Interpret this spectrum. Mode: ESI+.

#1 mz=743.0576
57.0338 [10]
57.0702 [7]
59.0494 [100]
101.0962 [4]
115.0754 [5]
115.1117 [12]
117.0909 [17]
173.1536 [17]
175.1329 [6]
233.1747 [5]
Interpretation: Small ions: 173.1536 C10H21O2+, 117.0909 C6H13O2+, 115.1117 C7H15O+, 59.0494 C3H7O+, 57.0702 C4H9+, 57.0338 C3H5O+. Tentative formulas, best first: C20H29N2O24P2+ 0.09. RT = 10.7 min

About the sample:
Source given for the study: built environment
Mass spectrometer: Q Exactive
Method: C18 positive ESI Q Exactive Plus
Extract: 50% ethanol
Material: wood surface swab
Surface location: conference_room_table
Setting: research building
Project: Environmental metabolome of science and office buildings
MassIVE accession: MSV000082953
